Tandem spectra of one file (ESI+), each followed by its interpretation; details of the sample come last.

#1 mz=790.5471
[89.0592] 7 C4H9O2+
[133.0858] 7
[177.1120] 2
[227.2005] 100 C14H27O2+
[228.2038] 14
[773.5259] 4
[790.5532] 47 C38H80NO15+ precursor
Result: Likely CCCCCCCCCCCC(=O)OCCOCCOCCOCCOCCOCCOCCOCCOCCOCCOCCOCCOCCO or a close isomer (C38H76O15, [M+NH4]+). Eluted at 6.2 min.
Candidates for C38H76O15 [M+NH4]+, with the chance of each: 0.74 CCCCCCCCCCCC(=O)OCCOCCOCCOCCOCCOCCOCCOCCOCCOCCOCCOCCOCCO; 0.26 not listed

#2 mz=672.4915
[87.0429] 17 C4H7O2+
[89.0593] 31 C4H9O2+
[133.0868] 56
[167.1048] 11
[177.1125] 32
[188.1023] 10
[241.2164] 100 C15H29O2+
[247.2041] 12 C17H27O+
[285.2455] 9
[309.2758] 11
[325.2746] 48 C20H37O3+
[326.2768] 24
[357.2731] 9
[464.2866] 18
[655.4530] 17
[669.3778] 11
[670.4471] 29
[672.4928] 61 C33H70NO12+ precursor
Result: Best ion formula, uncertain: C33H70NO12+. This spectrum alone may not be enough to confirm it. Eluted at 6.6 min.
Candidates for C33H66O12 [M+NH4]+, with the chance of each: 0.33 CCCCCCCCCCCCCOCCOCCOCCOCCOCCOCCOCCOCCOCCOCC(=O)O; 0.67 not listed

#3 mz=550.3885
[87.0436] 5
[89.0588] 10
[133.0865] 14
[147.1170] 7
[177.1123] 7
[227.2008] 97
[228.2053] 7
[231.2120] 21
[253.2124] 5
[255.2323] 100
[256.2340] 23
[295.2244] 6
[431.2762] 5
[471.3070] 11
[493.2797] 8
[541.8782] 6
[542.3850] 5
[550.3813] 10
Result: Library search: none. No formula scored well. By mass alone: 147.1170 C11H15+, 89.0588 C4H9O2+. Eluted at 6.7 min.

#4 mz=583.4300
[85.0999] 3
[115.1112] 3
[117.0905] 4
[125.0975] 2
[183.1735] 2
[190.9099] 2
[221.2701] 3
[227.1581] 2
[227.1995] 100 C14H27O2+
[228.2034] 8
[255.2333] 7
[265.2482] 3
[283.2642] 4 C18H35O2+
[284.2656] 3
[389.2655] 3
[577.3919] 3
[581.3751] 5
[583.4257] 8 C32H64KO6+ precursor
Result: Likely 2-[2-[2-(2-dodecoxyethoxy)ethoxy]ethoxy]ethyl dodecanoate, CCCCCCCCCCCCOCCOCCOCCOCCOC(=O)CCCCCCCCCCC or a close isomer (C32H64O6, [M+K]+). Eluted at 8.7 min.
Candidates for C32H64O6 [M+K]+, with the chance of each: 0.70 2-[2-[2-(2-dodecoxyethoxy)ethoxy]ethoxy]ethyl dodecanoate, CCCCCCCCCCCCOCCOCCOCCOCCOC(=O)CCCCCCCCCCC; 0.30 not listed

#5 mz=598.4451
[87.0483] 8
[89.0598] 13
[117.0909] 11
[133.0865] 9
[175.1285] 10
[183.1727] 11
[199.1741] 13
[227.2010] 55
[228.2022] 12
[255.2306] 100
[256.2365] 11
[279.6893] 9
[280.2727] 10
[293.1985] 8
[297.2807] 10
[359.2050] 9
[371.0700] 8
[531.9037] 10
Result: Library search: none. No formula scored well. By mass alone: 89.0598 C4H9O2+. Eluted at 9.1 min.

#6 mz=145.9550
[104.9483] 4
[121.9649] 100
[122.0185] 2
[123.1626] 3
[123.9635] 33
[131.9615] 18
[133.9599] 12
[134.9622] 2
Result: Reads as inorganic or metal-containing ion. Eluted at 10.4 min.

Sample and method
Organism: Homo sapiens
Mass spectrometer: maXis
Study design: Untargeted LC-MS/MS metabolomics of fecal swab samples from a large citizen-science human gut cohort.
Material: feces
Extract: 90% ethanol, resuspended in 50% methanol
Clinical group: healthy
Dataset: AmericanGut3K dataset
